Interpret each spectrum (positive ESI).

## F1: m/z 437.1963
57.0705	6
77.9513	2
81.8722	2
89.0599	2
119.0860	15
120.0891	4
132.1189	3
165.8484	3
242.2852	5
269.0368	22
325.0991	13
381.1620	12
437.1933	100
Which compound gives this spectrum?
Best ion formula, uncertain: C24H30NaO6+. A better scan would help confirm this. tR 5.3 min.

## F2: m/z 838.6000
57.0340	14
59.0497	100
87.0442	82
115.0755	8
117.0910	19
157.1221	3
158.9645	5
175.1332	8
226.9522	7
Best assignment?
Fragments with one fitting formula: 115.0755 C6H11O2+, 87.0442 C4H7O2+, 59.0497 C3H7O+, 57.0340 C3H5O+. tR 7.2 min.

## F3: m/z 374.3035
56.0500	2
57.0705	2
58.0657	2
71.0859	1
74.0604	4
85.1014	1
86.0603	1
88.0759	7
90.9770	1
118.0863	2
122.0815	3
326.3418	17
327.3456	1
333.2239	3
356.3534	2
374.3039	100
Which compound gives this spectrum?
Fragments with one fitting formula: 122.0815 C4H12NO3+, 118.0863 C5H12NO2+, 88.0759 C4H10NO+, 86.0603 C4H8NO+, 85.1014 C6H13+, 74.0604 C3H8NO+, 58.0657 C3H8N+, 57.0705 C4H9+, 56.0500 C3H6N+. tR 5.6 min.

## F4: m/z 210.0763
56.9654	30
81.0700	5	C6H9+
84.9599	5
95.0857	4	C7H11+
97.9916	22
107.0854	5	C8H11+
113.9636	10
116.0020	19
121.1012	3
125.0603	4
131.9739	3
133.1011	9
135.0442	100	C8H7O2+
136.0482	4
149.0604	14	C9H9O2+
151.1118	3
163.1116	4
Annotation?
Best ion formula, uncertain: C10H12NO4+. tR 8.9 min.

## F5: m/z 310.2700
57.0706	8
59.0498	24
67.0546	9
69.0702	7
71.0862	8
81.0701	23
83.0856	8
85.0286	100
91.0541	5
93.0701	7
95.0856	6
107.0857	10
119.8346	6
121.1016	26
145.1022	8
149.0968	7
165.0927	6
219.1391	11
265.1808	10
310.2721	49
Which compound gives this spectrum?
Best ion formula, uncertain: C17H37NNaO2+. This ion alone may not settle the call. tR 4.7 min.

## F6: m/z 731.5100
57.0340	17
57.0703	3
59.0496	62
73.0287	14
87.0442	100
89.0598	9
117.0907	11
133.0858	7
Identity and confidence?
Formula candidates: C43H71O9+ 0.70. If right, neutral C43H70O9, [M+H]+. Under C43H71O9+: main product ions: 117.0907 C6H13O2+, 87.0442 C4H7O2+, 73.0287 C3H5O2+, 59.0496 C3H7O+, 57.0340 C3H5O+. tR 7.1 min.

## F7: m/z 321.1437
93.0703	7	C7H9+
95.0853	9	C7H11+
117.0703	7	C9H9+
121.1015	7	C9H13+
145.0649	100	C10H9O+
159.1157	6
174.9732	6
236.1012	7
249.3042	7
257.2478	7
321.1432	50	C16H21N2O5+ (precursor)
Annotation?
Best ion formula, uncertain: C16H21N2O5+. tR 4.7 min.
Structure candidates for C16H20N2O5 [M+H]+, most likely first: Eterobarb, CCC1(c2ccccc2)C(=O)N(COC)C(=O)N(COC)C1=O, p=0.47; other, p=0.53

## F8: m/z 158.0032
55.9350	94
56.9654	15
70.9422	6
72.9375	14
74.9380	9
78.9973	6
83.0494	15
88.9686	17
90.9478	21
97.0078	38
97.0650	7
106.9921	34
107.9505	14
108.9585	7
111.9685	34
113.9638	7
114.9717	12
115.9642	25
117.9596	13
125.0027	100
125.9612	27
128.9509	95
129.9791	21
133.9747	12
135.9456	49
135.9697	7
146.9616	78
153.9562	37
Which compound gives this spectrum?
Likely inorganic or metal-containing ion. tR 8.1 min.

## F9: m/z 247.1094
83.0606	9	C4H7N2+
84.0446	54	C4H6NO+
84.9600	3
91.0544	100	C7H7+ benzyl/tropylium
102.0549	9	C4H8NO2+
124.0871	77
129.0660	61	C5H9N2O2+ (piece *NC1CCC(=O)NC1=O)
130.0501	13	C5H8NO3+
136.0760	50	C8H10NO+ (piece *NC(=O)Cc1ccccc1)
155.9748	12
224.9276	47
224.9500	6
235.9611	4
What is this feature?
Likely Antineoplaston A10, O=C1CCC(NC(=O)Cc2ccccc2)C(=O)N1 (C13H14N2O3, [M+H]+). Class: Carboxylic acids and derivatives. tR 8.1 min.
Structure candidates, most likely first: Antineoplaston A10, O=C1CCC(NC(=O)Cc2ccccc2)C(=O)N1 as [M+H]+, p=0.76; Phenylacetylglutamine, NC(=O)CCC(NC(=O)Cc1ccccc1)C(=O)O as [M+H-H2O]+, p=0.14; other, p=0.10

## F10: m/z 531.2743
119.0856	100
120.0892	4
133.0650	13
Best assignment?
Formula candidates: C33H39O6+ 0.70; C25H43N2O8S+ 0.23. Under C33H39O6+: fragments: 133.0650 C9H9O+, 119.0856 C9H11+. tR 5.7 min.

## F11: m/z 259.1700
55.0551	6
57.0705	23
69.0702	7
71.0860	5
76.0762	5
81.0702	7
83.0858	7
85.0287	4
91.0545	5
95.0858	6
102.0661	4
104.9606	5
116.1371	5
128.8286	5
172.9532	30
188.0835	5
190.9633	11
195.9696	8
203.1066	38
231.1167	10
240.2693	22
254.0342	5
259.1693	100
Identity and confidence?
Best ion formula, uncertain: C17H23O2+. tR 4.9 min.

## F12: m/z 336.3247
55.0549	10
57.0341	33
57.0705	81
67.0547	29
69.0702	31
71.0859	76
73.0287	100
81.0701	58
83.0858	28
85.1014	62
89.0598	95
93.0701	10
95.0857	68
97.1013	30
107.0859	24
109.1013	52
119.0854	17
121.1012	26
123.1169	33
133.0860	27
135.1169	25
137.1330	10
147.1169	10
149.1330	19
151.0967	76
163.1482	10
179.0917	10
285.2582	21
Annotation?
Fragments with one fitting formula: 163.1482 C12H19+, 149.1330 C11H17+, 137.1330 C10H17+, 135.1169 C10H15+, 123.1169 C9H15+, 121.1012 C9H13+, 119.0854 C9H11+, 109.1013 C8H13+, 107.0859 C8H11+, 97.1013 C7H13+, 95.0857 C7H11+, 93.0701 C7H9+, 89.0598 C4H9O2+, 85.1014 C6H13+, 83.0858 C6H11+, 81.0701 C6H9+, 73.0287 C3H5O2+, 71.0859 C5H11+, 69.0702 C5H9+, 67.0547 C5H7+, 57.0705 C4H9+, 57.0341 C3H5O+, 55.0549 C4H7+. tR 5.6 min.

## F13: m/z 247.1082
81.0704	4
84.0446	59	C4H6NO+
86.0965	5
91.0544	100	C7H7+
102.0548	6	C4H8NO2+
129.0659	80	C5H9N2O2+
130.0501	6	C5H8NO3+
133.1013	4
136.0757	62	C8H10NO+
158.8933	3
193.8239	4
What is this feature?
[M+H]+ of C13H14N2O3; a weak lead is Antineoplaston A10, O=C1CCC(NC(=O)Cc2ccccc2)C(=O)N1 or something close to it. Class: Carboxylic acids and derivatives. tR 8.8 min.
Structure candidates, most likely first: Antineoplaston A10, O=C1CCC(NC(=O)Cc2ccccc2)C(=O)N1 as [M+H]+, p=0.34; Phenylacetylglutamine, NC(=O)CCC(NC(=O)Cc1ccccc1)C(=O)O as [M+H-H2O]+, p=0.11; O=C1CCC(NC(=O)C2=CC=CCC=C2)C(=O)N1 as [M+H]+, p=0.04; other, p=0.51

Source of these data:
Species: Homo sapiens
Acquired on: Q Exactive
Method: C18 positive ESI, Q Exactive
Clinical group: healthy
Extract: methanol
Material: urine
Dataset: Amerindians UrbanizationGradient
Keywords: feces, urine, skin, urban
MassIVE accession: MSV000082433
